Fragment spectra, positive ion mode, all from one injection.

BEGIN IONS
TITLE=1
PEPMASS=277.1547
91.0495 30 C2H7N2O2+ (loss of C13H14O)
102.0422 4
103.0545 6 C8H7+ (loss of C7H14N2O3)
106.0424 6
107.0499 100 C7H7O+ (loss of C8H14N2O2)
108.0535 14
113.0289 14
114.0387 15
115.0624 3
116.0537 5
118.0705 3
119.0475 14 C8H7O+ (loss of C7H14N2O2)
120.0660 3
121.0671 9
136.0735 27 C8H10NO+ (loss of C7H11NO2)
147.0452 3
171.1175 4
258.1097 5
259.1379 4
261.0673 3
262.0829 3
277.1517 46 precursor
END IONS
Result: Likely Cyclo(Tyr-Leu), CC(C)CC1NC(=O)C(Cc2ccc(O)cc2)NC1=O or a close isomer (C15H20N2O3, [M+H]+). Class: Carboxylic acids and derivatives. Estimated probability 0.77. Retention time: 465 s.
Structure candidates for C15H20N2O3 [M+H]+, most likely first: Cyclo(Tyr-Leu), CC(C)CC1NC(=O)C(Cc2ccc(O)cc2)NC1=O (42%); CCC(C)C1NC(=O)C(Cc2ccc(O)cc2)NC1=O (14%); other (44%)

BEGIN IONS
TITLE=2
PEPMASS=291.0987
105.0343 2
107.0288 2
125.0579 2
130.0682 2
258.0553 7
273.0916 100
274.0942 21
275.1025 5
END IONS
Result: Formula candidates: C14H16ClN4O+, score 0.11. Retention time: 492 s.

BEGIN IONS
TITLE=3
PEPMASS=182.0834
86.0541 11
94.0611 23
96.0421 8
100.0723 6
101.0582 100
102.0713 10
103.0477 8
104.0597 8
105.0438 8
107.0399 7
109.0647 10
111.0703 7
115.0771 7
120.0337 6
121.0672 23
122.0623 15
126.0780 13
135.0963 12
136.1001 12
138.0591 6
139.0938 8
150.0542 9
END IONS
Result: Mass differences fit C2H4O2 to 122.0623. Formula candidates: C9H12NO3+, score 0.10. Retention time: 498 s.

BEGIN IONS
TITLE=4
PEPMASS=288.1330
92.0478 3
94.0606 4
98.0567 4
104.0521 4
108.0423 3
115.0484 2
117.0576 4
118.0639 10 C8H8N+ (loss of C7H10N2O3)
119.0651 2
120.0450 12 C7H6NO+ (loss of C8H12N2O2)
121.0423 3
123.0282 5
125.0691 100 C6H9N2O+ (loss of C9H9NO2)
126.0758 5
128.0485 5 C9H6N+ (loss of C6H12N2O3)
132.0443 17 C8H6NO+ (loss of C7H12N2O2)
146.0637 4
153.0668 7 C7H9N2O2+ (loss of C8H9NO)
195.0804 6 C14H11O+ (loss of CH7N3O2)
268.1126 6
270.1169 3
273.0927 3
END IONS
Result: Best ion formula, uncertain: C15H18N3O3+. Estimated probability 0.80. Retention time: 505 s.

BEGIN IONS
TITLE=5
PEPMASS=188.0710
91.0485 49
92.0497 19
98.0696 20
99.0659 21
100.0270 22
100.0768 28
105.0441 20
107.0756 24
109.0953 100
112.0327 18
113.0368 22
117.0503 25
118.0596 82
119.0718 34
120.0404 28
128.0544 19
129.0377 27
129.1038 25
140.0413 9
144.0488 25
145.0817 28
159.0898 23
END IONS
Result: Mass differences fit C2H5NO2 to 113.0368. Low-mass fragments fit 100.0768 C5H10NO+. Retention time: 508 s.

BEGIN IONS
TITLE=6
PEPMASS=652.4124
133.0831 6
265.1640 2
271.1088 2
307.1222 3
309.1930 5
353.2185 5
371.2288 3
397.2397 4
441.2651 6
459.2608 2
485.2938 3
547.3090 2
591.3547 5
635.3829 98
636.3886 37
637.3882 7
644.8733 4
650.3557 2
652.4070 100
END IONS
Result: Mass differences fit NH3 to 635.3829. Formula candidates: C34H58N3O9+, score 0.15; C41H54N3O4+, score 0.13. Retention time: 531 s.

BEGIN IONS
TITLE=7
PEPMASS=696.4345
133.0830 3
283.1707 2
309.1979 3
371.2206 2
372.1521 3
377.1445 3
397.2330 3
402.1910 2
415.2660 2
441.2690 2
442.2618 2
485.2892 3
503.2942 2
547.3356 2
635.3740 4
679.4095 82 C30H63O16+ (loss of NH3)
680.4172 30
681.4150 7
682.4202 2
696.4380 100 precursor
END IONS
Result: Tentatively HO-PEG15-OH, OCCOCCOCCOCCOCCOCCOCCOCCOCCOCCOCCOCCOCCOCCOCCO (C30H62O16, [M+NH4]+). Estimated probability 0.55. Retention time: 545 s.
Structure candidates for C30H62O16 [M+NH4]+, most likely first: HO-PEG15-OH, OCCOCCOCCOCCOCCOCCOCCOCCOCCOCCOCCOCCOCCOCCOCCO (55%); other (45%)

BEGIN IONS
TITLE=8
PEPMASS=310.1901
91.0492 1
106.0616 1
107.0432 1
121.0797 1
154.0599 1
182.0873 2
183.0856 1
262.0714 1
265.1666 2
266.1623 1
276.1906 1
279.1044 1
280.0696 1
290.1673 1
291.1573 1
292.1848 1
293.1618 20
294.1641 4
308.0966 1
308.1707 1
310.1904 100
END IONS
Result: Mass differences fit NH3 to 293.1618, CH3NO to 265.1666. Retention time: 550 s.

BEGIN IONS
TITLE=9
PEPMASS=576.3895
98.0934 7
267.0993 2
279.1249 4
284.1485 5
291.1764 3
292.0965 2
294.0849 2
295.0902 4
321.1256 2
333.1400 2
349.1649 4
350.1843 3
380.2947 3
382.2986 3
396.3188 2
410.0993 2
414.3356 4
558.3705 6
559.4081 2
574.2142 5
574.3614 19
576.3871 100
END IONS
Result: Composition C33H54NO7+; not identified further. A better scan would help confirm this. Retention time: 566 s.

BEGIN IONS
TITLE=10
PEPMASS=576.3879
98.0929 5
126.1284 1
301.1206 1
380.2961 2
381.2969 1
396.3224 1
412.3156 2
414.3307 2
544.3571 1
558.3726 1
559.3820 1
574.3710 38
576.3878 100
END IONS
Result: Composition C33H54NO7+; not identified further. Retention time: 573 s.

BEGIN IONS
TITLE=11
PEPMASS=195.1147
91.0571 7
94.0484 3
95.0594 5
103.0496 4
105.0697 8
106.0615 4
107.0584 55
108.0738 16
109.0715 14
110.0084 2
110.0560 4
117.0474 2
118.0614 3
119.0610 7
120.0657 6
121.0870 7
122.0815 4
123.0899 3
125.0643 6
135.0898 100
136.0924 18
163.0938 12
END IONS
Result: Formula candidates: C10H15N2O2+, score 0.10. Retention time: 586 s.

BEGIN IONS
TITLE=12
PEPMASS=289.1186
94.0627 7
95.0449 16
104.0520 7
106.0035 5
107.0353 84
108.0249 25
109.0387 5
112.0692 9
120.0409 4
123.0407 21 C2H7N2O4+ (loss of C13H10)
124.0734 7 C7H10NO+ (loss of C8H7NO3)
132.0434 6 C8H6NO+ (loss of C7H11NO3)
135.0318 73
136.0322 10
137.0396 5
150.0209 21
151.0243 4
163.0270 15
178.0535 30
261.1208 8 C14H17N2O3+ (loss of CO)
271.1060 20 C15H15N2O3+ (loss of H2O)
289.1177 100 precursor
END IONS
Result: Likely formula C15H16N2O4 ([M+H]+, ion C15H17N2O4+). A better scan would help confirm this. Estimated probability 0.89. Retention time: 627 s.
Structure candidates for C15H16N2O4 [M+H]+, most likely first: Oxotomaymycin, CC=C1CC2C(O)=Nc3cc(O)c(OC)cc3C(=O)N2C1 (30%); CC=C1CC2C(=O)Nc3c(ccc(OC)c3O)C(=O)N2C1 (14%); Limazepine A, CCC1=CN2C(=O)c3ccc(OC)c(O)c3N=C(O)C2C1 (6%); other (50%)

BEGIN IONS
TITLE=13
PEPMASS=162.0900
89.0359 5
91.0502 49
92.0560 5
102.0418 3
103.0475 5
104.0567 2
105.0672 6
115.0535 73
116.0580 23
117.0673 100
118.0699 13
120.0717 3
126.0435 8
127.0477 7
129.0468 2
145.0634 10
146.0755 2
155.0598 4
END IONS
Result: Best ion formula, uncertain: C10H12NO+. This spectrum alone may not be enough to confirm it. Some main peaks are unassigned, so the spectrum may be mixed. Retention time: 648 s.

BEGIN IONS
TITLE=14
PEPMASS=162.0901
91.0505 72
92.0524 16
101.0357 2
103.0552 9 C8H7+ (loss of C2H5NO)
104.0538 3
105.0610 3
115.0531 92 C9H7+ (loss of CH5NO)
116.0594 15
117.0682 100 C9H9+ (loss of CH3NO)
118.0744 17
120.0826 3
126.0415 5
127.0527 5 C10H7+ (loss of H2O + NH3)
128.0587 5
145.0642 16 C10H9O+ (loss of NH3)
155.0639 15
156.0630 3
END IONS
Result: Best ion formula, uncertain: C10H12NO+. Estimated probability 0.82. Retention time: 650 s.

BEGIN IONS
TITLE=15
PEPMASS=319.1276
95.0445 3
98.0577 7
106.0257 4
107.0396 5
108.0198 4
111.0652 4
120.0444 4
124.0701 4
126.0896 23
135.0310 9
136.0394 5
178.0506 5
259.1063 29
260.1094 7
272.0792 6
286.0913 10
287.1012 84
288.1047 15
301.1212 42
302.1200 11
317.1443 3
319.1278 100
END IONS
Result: Mass differences fit CH4O to 287.1012, C2H4O2 to 259.1063. Retention time: 660 s.

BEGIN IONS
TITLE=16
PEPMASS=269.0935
92.0246 3
106.0256 1
107.0376 1
110.0325 1
115.0514 1
119.0361 8
120.0427 3 C7H6NO+ (loss of C8H7NO2)
130.0527 1
135.0320 1
137.0456 5
138.0516 1
143.0768 1
145.0389 1
154.0629 1 C11H8N+ (loss of C4H5NO3)
158.0586 1
169.0761 2 C11H9N2+ (loss of C4H4O3)
170.0746 1
197.0736 9
198.0773 2
254.0693 17
255.0717 4
269.0934 100 precursor
END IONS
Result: Likely formula C15H12N2O3 ([M+H]+, ion C15H13N2O3+). Estimated probability 0.78. Retention time: 662 s.
Structure candidates for C15H12N2O3 [M+H]+, most likely first: 2-(4-hydroxy-3-methoxyphenyl)-3H-quinazolin-4-one, COc1cc(-c2nc3ccccc3c(=O)[nH]2)ccc1O (13%); 2-(2-hydroxy-3-methoxyphenyl)-3H-quinazolin-4-one, COc1cccc(-c2nc3ccccc3c(=O)[nH]2)c1O (12%); other (75%)

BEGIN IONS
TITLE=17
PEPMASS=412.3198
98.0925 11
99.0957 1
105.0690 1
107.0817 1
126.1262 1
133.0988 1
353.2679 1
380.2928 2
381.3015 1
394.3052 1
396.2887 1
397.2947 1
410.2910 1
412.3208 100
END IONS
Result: Composition C27H42NO2+; not identified further. Retention time: 669 s.

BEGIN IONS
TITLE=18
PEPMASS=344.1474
89.0350 8
91.0500 21
92.0490 4
103.0543 4 C8H7+
105.0653 5
106.0432 8
107.0793 6
109.0973 7
117.0334 100 C8H5O+
118.0337 10
119.0473 20 C8H7O+
134.0390 11
145.0287 30 C9H5O2+ (loss of C10H17NO3)
149.0609 6
151.0780 4
177.0557 10
275.1908 6
308.1569 12
309.1709 3
326.1715 7
327.1917 4
342.1571 6
END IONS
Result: Likely formula C19H21NO5 ([M+H]+, ion C19H22NO5+). Estimated probability 0.70. Retention time: 692 s.

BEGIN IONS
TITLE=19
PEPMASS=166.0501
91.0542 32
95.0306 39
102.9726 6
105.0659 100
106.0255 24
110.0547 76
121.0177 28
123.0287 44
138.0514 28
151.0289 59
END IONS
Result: Best ion formula, uncertain: C8H8NO3+. Some main peaks are unassigned, so the spectrum may be mixed. Retention time: 695 s.

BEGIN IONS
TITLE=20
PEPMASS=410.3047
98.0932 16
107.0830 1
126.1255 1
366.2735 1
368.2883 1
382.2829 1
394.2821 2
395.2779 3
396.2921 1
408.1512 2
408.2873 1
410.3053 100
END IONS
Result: Likely formula C27H39NO2 ([M+H]+, ion C27H40NO2+). Retention time: 706 s.

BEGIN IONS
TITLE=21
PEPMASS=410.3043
98.0932 15
100.0741 4 C5H10NO+
105.0677 4 C8H9+
107.0869 3 C8H11+
117.0660 2
119.0831 3 C9H11+
131.0845 2 C10H11+
295.2248 2
310.1849 2
319.2378 10 C24H31+ (loss of C3H9NO2)
320.2481 6
336.2704 2 C24H34N+ (loss of C3H6O2)
337.2515 28 C24H33O+ (loss of C3H7NO)
338.2556 15
354.2780 46 C24H36NO+ (loss of C3H4O)
355.2796 29
356.2752 5
372.2904 7 C24H38NO2+ (loss of C3H2)
373.2968 4
395.2719 4
408.1513 6
410.3036 100 precursor
END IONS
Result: Likely formula C27H39NO2 ([M+H]+, ion C27H40NO2+). A better scan would help confirm this. Estimated probability 0.88. Retention time: 710 s.
Structure candidates for C27H39NO2 [M+H]+, most likely first: CC1CCC2C(C)c3ccc4c(c3CN2C1)CC1C4CC(O)C2CC(O)CCC21C (21%); other (79%)

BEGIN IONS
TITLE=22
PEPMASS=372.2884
100.0692 9
105.0761 14
113.0676 8
117.0657 8
132.0860 7
156.0858 11
269.1708 8
272.0946 12
301.2144 13 C20H29O2+ (loss of C4H9N)
309.0509 8
309.2369 8
319.2376 42 C24H31+ (loss of 2 H2O + NH3)
331.1539 8
337.2525 77 C24H33O+ (loss of H2O + NH3)
338.2556 26
354.1477 9
354.2807 100 C24H36NO+ (loss of H2O)
355.1243 8
355.2652 24 C24H35O2+ (loss of NH3)
356.1725 10
370.1620 19
372.2872 38 precursor
END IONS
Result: Best ion formula, uncertain: C24H38NO2+. Estimated probability 0.82. Retention time: 713 s.

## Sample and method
Sample origin: Bacteria (unidentified marine isolate)
Acquired on: micrOTOF-Q II
Study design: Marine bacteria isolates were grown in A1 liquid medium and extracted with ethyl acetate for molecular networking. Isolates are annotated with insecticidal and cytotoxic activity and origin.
Extract: ethyl acetate
Material: bacterial culture extract
Insecticidal activity class: C
Medium: A1 liquid medium
Method: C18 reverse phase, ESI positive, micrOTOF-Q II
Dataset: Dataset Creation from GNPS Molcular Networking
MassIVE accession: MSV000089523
